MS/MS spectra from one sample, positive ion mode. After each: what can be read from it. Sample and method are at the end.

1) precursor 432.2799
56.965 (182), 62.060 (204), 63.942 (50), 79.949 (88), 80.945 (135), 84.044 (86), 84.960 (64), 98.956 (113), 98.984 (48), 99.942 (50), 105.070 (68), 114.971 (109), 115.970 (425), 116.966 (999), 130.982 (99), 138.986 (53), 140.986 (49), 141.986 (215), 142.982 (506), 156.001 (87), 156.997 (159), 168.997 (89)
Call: Fragments with one fitting formula: 105.070 C8H9+, 84.044 C4H6NO+, 62.060 C2H8NO+. Collision energy 80.

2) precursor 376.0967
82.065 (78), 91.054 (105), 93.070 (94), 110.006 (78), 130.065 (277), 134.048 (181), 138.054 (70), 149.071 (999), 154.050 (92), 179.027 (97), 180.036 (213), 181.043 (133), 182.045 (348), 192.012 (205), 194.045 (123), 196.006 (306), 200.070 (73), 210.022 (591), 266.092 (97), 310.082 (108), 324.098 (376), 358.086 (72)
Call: Likely COc1ccc2nc(S(=O)Cc3ncc(C(=O)O)c(OC)c3C)[nH]c2c1 (C17H17N3O5S, [M+H]+). Confidence 0.85. Collision energy 50.
Chance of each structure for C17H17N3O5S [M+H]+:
COc1ccc2nc(S(=O)Cc3ncc(C(=O)O)c(OC)c3C)[nH]c2c1: 85%
not listed: 15%
Fragment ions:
82.065: C5H8N+
91.054: C7H7+
93.070: C7H9+
110.006: C5H4NS+
130.065: C9H8N+
134.048: C7H6N2O+•
138.054: C7H8NO2+
149.071: C8H9N2O+ from *c1nc2ccc(OC)cc2[nH]1
154.050: C7H8NO3+
179.027: C8H7N2OS+
180.036: C8H8N2OS+•
181.043: C8H9N2OS+
182.045: C8H8NO4+
192.012: C9H6NO2S+
194.045: C9H8NO4+
196.006: C8H6NO3S+
210.022: C9H8NO3S+
266.092: C15H12N3O2+
310.082: C16H12N3O4+ (CH6OS lost)
324.098: C17H14N3O4+ (H4OS lost)
358.086: C17H16N3O4S+ (H2O lost)

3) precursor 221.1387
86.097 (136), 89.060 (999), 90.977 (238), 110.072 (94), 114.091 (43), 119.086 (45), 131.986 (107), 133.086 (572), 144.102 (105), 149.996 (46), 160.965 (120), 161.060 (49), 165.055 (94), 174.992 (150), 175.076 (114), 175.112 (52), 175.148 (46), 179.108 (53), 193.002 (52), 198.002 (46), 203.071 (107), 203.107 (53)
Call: Fragments with one fitting formula: 144.102 C7H14NO2+, 133.086 C6H13O3+, 110.072 C5H8N3+, 89.060 C4H9O2+, 86.097 C5H12N+. Collision energy 20.

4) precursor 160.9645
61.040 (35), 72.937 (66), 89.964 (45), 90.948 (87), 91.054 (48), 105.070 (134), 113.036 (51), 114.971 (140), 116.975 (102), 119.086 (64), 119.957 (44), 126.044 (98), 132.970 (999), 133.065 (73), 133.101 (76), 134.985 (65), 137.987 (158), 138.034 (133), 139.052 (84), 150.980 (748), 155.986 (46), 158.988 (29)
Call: Likely inorganic or metal-containing ion. Confidence 0.80. Collision energy 25.

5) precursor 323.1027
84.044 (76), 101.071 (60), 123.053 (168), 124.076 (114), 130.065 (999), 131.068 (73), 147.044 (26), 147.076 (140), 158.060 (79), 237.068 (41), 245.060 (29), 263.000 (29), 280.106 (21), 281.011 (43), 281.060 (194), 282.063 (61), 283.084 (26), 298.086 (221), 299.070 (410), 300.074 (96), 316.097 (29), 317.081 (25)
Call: Fragments with one fitting formula: 147.076 C5H11N2O3+, 130.065 C9H8N+, 124.076 C7H10NO+, 101.071 C4H9N2O+, 84.044 C4H6NO+. Collision energy 25.

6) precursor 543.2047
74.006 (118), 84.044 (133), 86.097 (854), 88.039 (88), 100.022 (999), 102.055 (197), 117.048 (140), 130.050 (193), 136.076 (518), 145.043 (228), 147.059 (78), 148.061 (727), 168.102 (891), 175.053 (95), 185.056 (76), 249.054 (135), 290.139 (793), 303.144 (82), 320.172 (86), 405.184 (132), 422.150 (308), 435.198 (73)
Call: Fragments with one fitting formula: 148.061 C5H10NO4+, 136.076 C8H10NO+, 130.050 C5H8NO3+, 102.055 C4H8NO2+, 88.039 C3H6NO2+, 86.097 C5H12N+, 84.044 C4H6NO+. Ranked ion formulas (unconfirmed): C21H39N2O10S2+ (score 0.09, explains 94%). Collision energy 30.

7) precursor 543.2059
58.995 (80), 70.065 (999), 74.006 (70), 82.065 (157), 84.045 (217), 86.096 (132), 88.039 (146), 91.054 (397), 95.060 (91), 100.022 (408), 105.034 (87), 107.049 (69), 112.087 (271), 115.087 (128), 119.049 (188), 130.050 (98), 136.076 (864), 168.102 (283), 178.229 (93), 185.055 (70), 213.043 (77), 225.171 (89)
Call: Fragments with one fitting formula: 168.102 C9H14NO2+, 136.076 C8H10NO+, 130.050 C5H8NO3+, 115.087 C5H11N2O+, 112.087 C5H10N3+, 107.049 C7H7O+, 95.060 C5H7N2+, 91.054 C7H7+, 88.039 C3H6NO2+, 86.096 C5H12N+, 84.045 C4H6NO+, 82.065 C5H8N+, 70.065 C4H8N+. Collision energy 80.

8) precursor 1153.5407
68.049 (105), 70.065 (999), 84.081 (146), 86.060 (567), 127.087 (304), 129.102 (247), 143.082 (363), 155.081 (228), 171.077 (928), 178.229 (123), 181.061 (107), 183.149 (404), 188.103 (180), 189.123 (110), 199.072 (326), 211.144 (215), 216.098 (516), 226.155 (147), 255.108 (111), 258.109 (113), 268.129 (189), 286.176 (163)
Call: Fragments with one fitting formula: 171.077 C7H11N2O3+, 155.081 C7H11N2O2+, 143.082 C6H11N2O2+, 129.102 C6H13N2O+, 127.087 C6H11N2O+, 86.060 C4H8NO+, 84.081 C5H10N+, 70.065 C4H8N+, 68.049 C4H6N+. Collision energy 50.

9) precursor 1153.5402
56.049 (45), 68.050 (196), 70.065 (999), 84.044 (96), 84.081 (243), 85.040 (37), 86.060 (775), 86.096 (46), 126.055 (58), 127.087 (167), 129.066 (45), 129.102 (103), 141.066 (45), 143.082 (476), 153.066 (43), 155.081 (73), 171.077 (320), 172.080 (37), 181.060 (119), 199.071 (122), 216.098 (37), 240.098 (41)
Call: Fragments with one fitting formula: 171.077 C7H11N2O3+, 155.081 C7H11N2O2+, 143.082 C6H11N2O2+, 129.102 C6H13N2O+, 127.087 C6H11N2O+, 126.055 C6H8NO2+, 86.060 C4H8NO+, 84.081 C5H10N+, 84.044 C4H6NO+, 70.065 C4H8N+, 68.050 C4H6N+. Collision energy 80.

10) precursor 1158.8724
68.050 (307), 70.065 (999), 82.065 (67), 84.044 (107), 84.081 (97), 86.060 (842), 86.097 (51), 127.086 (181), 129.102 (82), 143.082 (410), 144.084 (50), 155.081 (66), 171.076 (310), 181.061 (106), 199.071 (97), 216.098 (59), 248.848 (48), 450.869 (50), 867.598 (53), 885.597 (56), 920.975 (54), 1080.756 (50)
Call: Fragments with one fitting formula: 171.076 C7H11N2O3+, 155.081 C7H11N2O2+, 143.082 C6H11N2O2+, 129.102 C6H13N2O+, 127.086 C6H11N2O+, 86.097 C5H12N+, 86.060 C4H8NO+, 84.081 C5H10N+, 84.044 C4H6NO+, 82.065 C5H8N+, 70.065 C4H8N+, 68.050 C4H6N+. Collision energy 80.

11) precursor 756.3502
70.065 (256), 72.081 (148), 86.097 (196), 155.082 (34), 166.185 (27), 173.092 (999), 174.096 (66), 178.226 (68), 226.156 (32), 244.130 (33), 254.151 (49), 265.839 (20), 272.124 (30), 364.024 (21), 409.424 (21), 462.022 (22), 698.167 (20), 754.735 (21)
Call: Fragments with one fitting formula: 173.092 C7H13N2O3+, 86.097 C5H12N+, 72.081 C4H10N+, 70.065 C4H8N+. Ranked ion formulas (unconfirmed): C42H50N3O10+ (score 0.18, explains 70%). Collision energy 30.

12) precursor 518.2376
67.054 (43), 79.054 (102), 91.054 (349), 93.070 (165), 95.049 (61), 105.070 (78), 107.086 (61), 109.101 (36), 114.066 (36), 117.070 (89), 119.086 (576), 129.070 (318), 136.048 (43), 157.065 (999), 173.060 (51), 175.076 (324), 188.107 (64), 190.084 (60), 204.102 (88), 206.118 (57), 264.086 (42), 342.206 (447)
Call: Ion C27H36NO9+, likely [M+H]+ of C27H35NO9; structure open. Likely class: Organooxygen compounds. This scan alone may not settle the call. Confidence 0.80. Collision energy 40.
Fragment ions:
67.054: C5H7+
79.054: C6H7+
91.054: C7H7+
93.070: C7H9+
95.049: C6H7O+
105.070: C8H9+
107.086: C8H11+
117.070: C9H9+
119.086: C9H11+
129.070: C10H9+
157.065: C11H9O+
173.060: C11H9O2+
175.076: C11H11O2+
188.107: C12H14NO+
204.102: C12H14NO2+
206.118: C12H16NO2+
264.086: C13H14NO5+
342.206: C21H28NO3+

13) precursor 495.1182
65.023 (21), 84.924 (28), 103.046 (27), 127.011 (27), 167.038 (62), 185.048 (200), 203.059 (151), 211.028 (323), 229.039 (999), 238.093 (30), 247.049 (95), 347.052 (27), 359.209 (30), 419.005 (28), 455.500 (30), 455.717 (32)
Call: Ranked ion formulas (unconfirmed): C20H23N4O9S+ (score 0.16, explains 71%). Collision energy 40.

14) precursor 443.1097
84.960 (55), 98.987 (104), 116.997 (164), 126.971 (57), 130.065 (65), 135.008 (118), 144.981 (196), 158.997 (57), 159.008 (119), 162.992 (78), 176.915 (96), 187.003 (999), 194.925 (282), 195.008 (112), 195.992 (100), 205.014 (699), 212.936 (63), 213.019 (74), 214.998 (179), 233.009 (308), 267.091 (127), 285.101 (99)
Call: Fragments with one fitting formula: 130.065 C9H8N+. Ranked ion formulas (unconfirmed): C13H25N4O9P2+ (score 0.08, explains 87%). Collision energy 40.

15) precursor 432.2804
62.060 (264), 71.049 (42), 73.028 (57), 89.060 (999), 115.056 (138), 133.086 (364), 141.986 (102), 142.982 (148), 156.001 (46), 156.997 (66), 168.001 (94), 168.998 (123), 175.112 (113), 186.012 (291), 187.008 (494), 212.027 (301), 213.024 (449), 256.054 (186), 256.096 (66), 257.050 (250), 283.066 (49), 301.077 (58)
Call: Fragments with one fitting formula: 133.086 C6H13O3+, 89.060 C4H9O2+, 73.028 C3H5O2+, 62.060 C2H8NO+. Collision energy 40.

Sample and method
Organism listed for the study: Homo sapiens
Title: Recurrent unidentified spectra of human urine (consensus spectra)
